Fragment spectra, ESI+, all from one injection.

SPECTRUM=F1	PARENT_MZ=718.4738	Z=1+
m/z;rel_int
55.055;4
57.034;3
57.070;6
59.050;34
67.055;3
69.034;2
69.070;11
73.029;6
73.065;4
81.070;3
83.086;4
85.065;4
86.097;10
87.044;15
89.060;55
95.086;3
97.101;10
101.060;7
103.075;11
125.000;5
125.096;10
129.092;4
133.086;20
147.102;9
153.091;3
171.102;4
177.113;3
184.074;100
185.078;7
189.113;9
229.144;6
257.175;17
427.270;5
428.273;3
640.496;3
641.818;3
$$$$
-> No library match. No formula scored well. Small ions: 147.102 C7H15O3+, 133.086 C6H13O3+, 125.096 C8H13O+, 103.075 C5H11O2+, 101.060 C5H9O2+, 97.101 C7H13+, 89.060 C4H9O2+, 87.044 C4H7O2+, 86.097 C5H12N+, 73.029 C3H5O2+, 69.070 C5H9+, 59.050 C3H7O+, 57.070 C4H9+. Commonly read as 133.086 (polyethylene glycol unit), 89.060 (polyethylene glycol unit), though other structures fit. RT = 367 s

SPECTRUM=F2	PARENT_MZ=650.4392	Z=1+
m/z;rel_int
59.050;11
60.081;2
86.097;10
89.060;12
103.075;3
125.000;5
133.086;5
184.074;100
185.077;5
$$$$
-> A weak lead: PC 25:1;O, C33H64NO9P, [M+H]+. Confidence 0.53. RT = 365 s.
Peak assignments: 59.050 C3H7O+ | 86.097 C5H12N+ | 125.000 C2H6O4P+ | 184.074 C5H15NO4P+

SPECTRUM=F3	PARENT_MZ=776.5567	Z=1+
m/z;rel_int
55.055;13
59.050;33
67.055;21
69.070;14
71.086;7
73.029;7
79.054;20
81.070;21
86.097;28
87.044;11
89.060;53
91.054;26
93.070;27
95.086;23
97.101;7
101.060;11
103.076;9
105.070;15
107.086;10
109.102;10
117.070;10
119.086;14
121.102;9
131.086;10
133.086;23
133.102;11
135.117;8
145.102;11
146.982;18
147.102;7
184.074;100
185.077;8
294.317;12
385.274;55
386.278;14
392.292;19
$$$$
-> Tentative composition C45H79NO7P+. A better scan would help confirm this. Confidence 0.64. RT = 386 s.
Peak assignments: 55.055 C4H7+ | 59.050 C3H7O+ | 67.055 C5H7+ | 69.070 C5H9+ | 71.086 C5H11+ | 73.029 C3H5O2+ | 79.054 C6H7+ | 81.070 C6H9+ | 86.097 C5H12N+ | 87.044 C4H7O2+ | 91.054 C7H7+ | 93.070 C7H9+ | 95.086 C7H11+ | 97.101 C7H13+ | 101.060 C5H9O2+ | 103.076 C5H11O2+ | 105.070 C8H9+ | 107.086 C8H11+ | 109.102 C8H13+ | 117.070 C9H9+ | 119.086 C9H11+ | 121.102 C9H13+ | 131.086 C10H11+ | 133.102 C10H13+ | 135.117 C10H15+ | 145.102 C11H13+ | 147.102 C7H15O3+ | 184.074 C5H15NO4P+ | 294.317 C20H40N+ | 385.274 C25H37O3+ | 392.292 C20H43NO4P+

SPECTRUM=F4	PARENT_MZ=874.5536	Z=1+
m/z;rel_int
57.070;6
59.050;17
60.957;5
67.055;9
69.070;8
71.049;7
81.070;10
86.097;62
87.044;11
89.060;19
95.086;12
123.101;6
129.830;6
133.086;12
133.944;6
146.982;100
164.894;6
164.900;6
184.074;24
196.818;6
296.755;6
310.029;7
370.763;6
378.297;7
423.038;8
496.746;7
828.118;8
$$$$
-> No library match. No formula scored well. Small ions: 133.086 C6H13O3+, 95.086 C7H11+, 89.060 C4H9O2+, 87.044 C4H7O2+, 86.097 C5H12N+, 81.070 C6H9+, 71.049 C4H7O+, 69.070 C5H9+, 67.055 C5H7+, 59.050 C3H7O+, 57.070 C4H9+. Commonly read as 89.060 (polyethylene glycol unit), though other structures fit. RT = 389 s

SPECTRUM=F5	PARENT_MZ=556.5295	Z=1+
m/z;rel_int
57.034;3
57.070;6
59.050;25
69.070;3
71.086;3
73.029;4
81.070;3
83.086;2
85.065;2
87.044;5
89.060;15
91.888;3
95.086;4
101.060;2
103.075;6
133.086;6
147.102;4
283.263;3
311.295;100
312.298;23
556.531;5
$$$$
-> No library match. Ranked ion formulas (unconfirmed): C34H70NO4+ (88% of fragment height). Assuming C34H70NO4+: fragments: 311.295 C20H39O2+, 103.075 C5H11O2+, 95.086 C7H11+, 87.044 C4H7O2+, 59.050 C3H7O+, 57.070 C4H9+. RT = 362 s

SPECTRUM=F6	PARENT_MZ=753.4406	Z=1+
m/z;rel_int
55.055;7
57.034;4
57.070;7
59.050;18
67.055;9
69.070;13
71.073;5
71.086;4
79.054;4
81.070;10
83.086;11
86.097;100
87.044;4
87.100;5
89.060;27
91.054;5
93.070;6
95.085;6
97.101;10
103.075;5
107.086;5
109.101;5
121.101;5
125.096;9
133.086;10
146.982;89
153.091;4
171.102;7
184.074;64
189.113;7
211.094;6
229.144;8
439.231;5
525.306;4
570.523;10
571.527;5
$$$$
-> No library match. No formula scored well. Small ions: 171.102 C9H15O3+, 133.086 C6H13O3+, 125.096 C8H13O+, 121.101 C9H13+, 107.086 C8H11+, 97.101 C7H13+, 95.085 C7H11+, 93.070 C7H9+, 91.054 C7H7+, 89.060 C4H9O2+, 86.097 C5H12N+, 83.086 C6H11+, 81.070 C6H9+, 69.070 C5H9+, 67.055 C5H7+, 59.050 C3H7O+, 57.070 C4H9+, 55.055 C4H7+. Commonly read as 89.060 (polyethylene glycol unit), though other structures fit. RT = 358 s

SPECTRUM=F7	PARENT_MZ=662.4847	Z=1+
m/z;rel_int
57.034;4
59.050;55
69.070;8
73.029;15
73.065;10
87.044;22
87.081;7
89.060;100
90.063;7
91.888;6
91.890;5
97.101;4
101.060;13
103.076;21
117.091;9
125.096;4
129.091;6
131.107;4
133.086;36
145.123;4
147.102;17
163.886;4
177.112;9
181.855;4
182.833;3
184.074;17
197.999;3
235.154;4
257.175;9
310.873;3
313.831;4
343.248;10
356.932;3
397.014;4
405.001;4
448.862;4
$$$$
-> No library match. Ranked ion formulas (unconfirmed): C35H68NO10+ (91% of fragment height). Assuming C35H68NO10+: peaks explained: 343.248 C19H35O5+, 257.175 C14H25O4+, 235.154 C11H23O5+, 147.102 C7H15O3+, 131.107 C7H15O2+, 129.091 C7H13O2+, 125.096 C8H13O+, 117.091 C6H13O2+, 103.076 C5H11O2+, 101.060 C5H9O2+, 87.081 C5H11O+, 87.044 C4H7O2+, 73.065 C4H9O+, 73.029 C3H5O2+, 69.070 C5H9+, 59.050 C3H7O+, 57.034 C3H5O+. RT = 364 s

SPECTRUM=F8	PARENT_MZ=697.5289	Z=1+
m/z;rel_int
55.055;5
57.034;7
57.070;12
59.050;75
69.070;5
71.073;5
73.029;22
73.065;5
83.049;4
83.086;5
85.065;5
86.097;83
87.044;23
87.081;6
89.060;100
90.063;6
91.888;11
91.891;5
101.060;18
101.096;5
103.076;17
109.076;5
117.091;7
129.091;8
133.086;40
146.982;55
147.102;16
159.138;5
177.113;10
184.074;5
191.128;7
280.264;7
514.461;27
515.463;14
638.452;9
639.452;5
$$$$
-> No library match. No formula scored well. Small ions: 147.102 C7H15O3+, 133.086 C6H13O3+, 129.091 C7H13O2+, 117.091 C6H13O2+, 103.076 C5H11O2+, 101.060 C5H9O2+, 89.060 C4H9O2+, 87.081 C5H11O+, 87.044 C4H7O2+, 86.097 C5H12N+, 83.086 C6H11+, 73.029 C3H5O2+, 69.070 C5H9+, 59.050 C3H7O+, 57.070 C4H9+, 57.034 C3H5O+, 55.055 C4H7+. Commonly read as 133.086 (polyethylene glycol unit), 89.060 (polyethylene glycol unit), though other structures fit. RT = 370 s

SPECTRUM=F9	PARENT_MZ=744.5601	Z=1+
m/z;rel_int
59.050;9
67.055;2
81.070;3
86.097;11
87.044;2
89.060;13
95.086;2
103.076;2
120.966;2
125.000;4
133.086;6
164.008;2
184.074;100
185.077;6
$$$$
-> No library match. Ranked ion formulas (unconfirmed): C39H79NNaO10+ (91% of fragment height). Small ions: 133.086 C6H13O3+, 89.060 C4H9O2+, 86.097 C5H12N+, 59.050 C3H7O+. RT = 378 s

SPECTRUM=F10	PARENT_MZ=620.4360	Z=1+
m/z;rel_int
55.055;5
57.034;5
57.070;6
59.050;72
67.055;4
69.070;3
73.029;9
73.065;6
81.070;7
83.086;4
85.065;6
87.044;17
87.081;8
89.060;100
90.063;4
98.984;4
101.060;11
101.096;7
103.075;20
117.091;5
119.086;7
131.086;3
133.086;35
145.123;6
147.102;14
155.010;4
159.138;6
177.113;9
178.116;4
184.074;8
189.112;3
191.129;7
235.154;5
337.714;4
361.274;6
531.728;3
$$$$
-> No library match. Ranked ion formulas (unconfirmed): C32H62NO10+ (97% of fragment height). Small ions: 159.138 C9H19O2+, 147.102 C7H15O3+, 145.123 C8H17O2+, 133.086 C6H13O3+, 119.086 C9H11+, 103.075 C5H11O2+, 101.096 C6H13O+, 101.060 C5H9O2+, 89.060 C4H9O2+, 87.081 C5H11O+, 87.044 C4H7O2+, 85.065 C5H9O+, 81.070 C6H9+, 73.065 C4H9O+, 73.029 C3H5O2+, 59.050 C3H7O+, 57.070 C4H9+, 55.055 C4H7+. Commonly read as 133.086 (polyethylene glycol unit), 89.060 (polyethylene glycol unit), though other structures fit. RT = 388 s

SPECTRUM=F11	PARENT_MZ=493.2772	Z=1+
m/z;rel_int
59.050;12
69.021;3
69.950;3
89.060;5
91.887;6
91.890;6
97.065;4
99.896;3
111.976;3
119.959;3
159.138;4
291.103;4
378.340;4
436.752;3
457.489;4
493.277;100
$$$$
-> The ion is C25H42NaO8+. Another ion of the same compound would help confirm this. RT = 362 s

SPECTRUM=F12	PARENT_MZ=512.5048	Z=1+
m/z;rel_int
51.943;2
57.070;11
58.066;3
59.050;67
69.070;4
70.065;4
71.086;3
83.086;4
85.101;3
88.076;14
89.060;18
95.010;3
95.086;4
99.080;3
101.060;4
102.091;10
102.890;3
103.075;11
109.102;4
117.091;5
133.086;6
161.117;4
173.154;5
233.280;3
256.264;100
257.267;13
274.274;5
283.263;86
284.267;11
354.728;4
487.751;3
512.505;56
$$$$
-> Tentative composition C32H66NO3+. A better scan would help confirm this. Confidence 0.87. RT = 366 s.
Peak assignments: 57.070 C4H9+ | 59.050 C3H7O+ | 69.070 C5H9+ | 70.065 C4H8N+ | 83.086 C6H11+ | 88.076 C4H10NO+ | 95.086 C7H11+ | 101.060 C5H9O2+ | 102.091 C5H12NO+ | 103.075 C5H11O2+ | 109.102 C8H13+ | 117.091 C6H13O2+ | 173.154 C10H21O2+ | 256.264 C16H34NO+ | 274.274 C16H36NO2+ | 283.263 C18H35O2+ | 512.505 C32H66NO3+ precursor

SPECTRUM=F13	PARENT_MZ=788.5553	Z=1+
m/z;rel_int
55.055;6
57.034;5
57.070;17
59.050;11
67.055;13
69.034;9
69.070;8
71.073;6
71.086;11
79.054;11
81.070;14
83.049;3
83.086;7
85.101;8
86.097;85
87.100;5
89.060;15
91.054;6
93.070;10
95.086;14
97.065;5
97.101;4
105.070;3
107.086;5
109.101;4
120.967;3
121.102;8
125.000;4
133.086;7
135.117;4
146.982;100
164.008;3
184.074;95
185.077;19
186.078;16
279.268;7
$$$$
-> Tentative composition C44H80NNaO7P+. Likely class: Glycerophospholipids. Confidence 0.81. RT = 396 s.
Peak assignments: 55.055 C4H7+ | 57.034 C3H5O+ | 57.070 C4H9+ | 59.050 C3H7O+ | 67.055 C5H7+ | 69.034 C4H5O+ | 69.070 C5H9+ | 71.086 C5H11+ | 79.054 C6H7+ | 81.070 C6H9+ | 83.086 C6H11+ | 85.101 C6H13+ | 86.097 C5H12N+ | 91.054 C7H7+ | 93.070 C7H9+ | 95.086 C7H11+ | 97.065 C6H9O+ | 97.101 C7H13+ | 107.086 C8H11+ | 109.101 C8H13+ | 121.102 C9H13+ | 146.982 C2H5NaO4P+ | 279.268 C19H35O+

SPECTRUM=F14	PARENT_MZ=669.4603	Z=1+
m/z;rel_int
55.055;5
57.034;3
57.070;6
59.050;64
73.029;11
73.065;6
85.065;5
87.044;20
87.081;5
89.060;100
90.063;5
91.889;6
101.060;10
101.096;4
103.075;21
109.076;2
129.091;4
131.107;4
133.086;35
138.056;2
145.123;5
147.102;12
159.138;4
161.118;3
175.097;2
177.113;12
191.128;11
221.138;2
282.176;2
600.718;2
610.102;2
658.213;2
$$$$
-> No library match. No formula scored well. Small ions: 147.102 C7H15O3+, 145.123 C8H17O2+, 133.086 C6H13O3+, 103.075 C5H11O2+, 101.060 C5H9O2+, 89.060 C4H9O2+, 87.044 C4H7O2+, 73.065 C4H9O+, 73.029 C3H5O2+, 59.050 C3H7O+. Commonly read as 133.086 (polyethylene glycol unit), 89.060 (polyethylene glycol unit), though other structures fit. RT = 382 s

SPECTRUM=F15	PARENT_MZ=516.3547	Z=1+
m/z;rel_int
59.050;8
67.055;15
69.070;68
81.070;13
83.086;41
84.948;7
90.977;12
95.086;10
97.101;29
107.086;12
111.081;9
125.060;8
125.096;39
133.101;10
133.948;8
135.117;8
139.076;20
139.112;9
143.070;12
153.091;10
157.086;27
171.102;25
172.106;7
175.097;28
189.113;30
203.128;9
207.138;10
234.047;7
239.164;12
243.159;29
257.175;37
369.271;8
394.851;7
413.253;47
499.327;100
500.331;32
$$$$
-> Tentative composition C27H50NO8+. Confidence 0.56. RT = 386 s.
Peak assignments: 59.050 C3H7O+ | 67.055 C5H7+ | 69.070 C5H9+ | 81.070 C6H9+ | 83.086 C6H11+ | 95.086 C7H11+ | 97.101 C7H13+ | 107.086 C8H11+ | 111.081 C7H11O+ | 125.060 C7H9O2+ | 125.096 C8H13O+ | 133.101 C10H13+ | 135.117 C10H15+ | 139.076 C8H11O2+ | 139.112 C9H15O+ | 143.070 C7H11O3+ | 153.091 C9H13O2+ | 157.086 C8H13O3+ | 171.102 C9H15O3+ | 175.097 C8H15O4+ | 189.113 C9H17O4+ | 203.128 C10H19O4+ | 207.138 C13H19O2+ | 239.164 C14H23O3+ | 243.159 C13H23O4+ | 257.175 C14H25O4+ | 413.253 C22H37O7+ | 499.327 C27H47O8+ loss of NH3

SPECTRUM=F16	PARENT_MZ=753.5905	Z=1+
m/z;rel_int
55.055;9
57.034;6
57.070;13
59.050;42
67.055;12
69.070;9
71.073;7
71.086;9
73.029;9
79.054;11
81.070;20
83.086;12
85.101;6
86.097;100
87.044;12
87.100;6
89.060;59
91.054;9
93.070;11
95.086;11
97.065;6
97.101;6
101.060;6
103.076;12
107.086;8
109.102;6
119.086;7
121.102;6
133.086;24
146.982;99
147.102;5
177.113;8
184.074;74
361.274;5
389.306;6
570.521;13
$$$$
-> Probably SM 36:1;O2, C41H83N2O6P, as [M+Na]+. A better scan would help confirm this. Confidence 0.84. RT = 397 s.
Peak assignments: 55.055 C4H7+ | 57.034 C3H5O+ | 57.070 C4H9+ | 59.050 C3H7O+ | 67.055 C5H7+ | 69.070 C5H9+ | 71.086 C5H11+ | 73.029 C3H5O2+ | 79.054 C6H7+ | 81.070 C6H9+ | 83.086 C6H11+ | 85.101 C6H13+ | 86.097 C5H12N+ | 87.044 C4H7O2+ | 91.054 C7H7+ | 93.070 C7H9+ | 95.086 C7H11+ | 97.065 C6H9O+ | 97.101 C7H13+ | 101.060 C5H9O2+ | 103.076 C5H11O2+ | 107.086 C8H11+ | 109.102 C8H13+ | 119.086 C9H11+ | 121.102 C9H13+ | 146.982 C2H5NaO4P+ | 147.102 C7H15O3+ | 570.521 C36H69NNaO2+

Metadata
Species: Homo sapiens
Instrument: Q Exactive
Study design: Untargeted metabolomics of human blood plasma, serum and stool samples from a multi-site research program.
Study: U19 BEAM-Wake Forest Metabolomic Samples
Tags: Serum, Plasma, Fecal
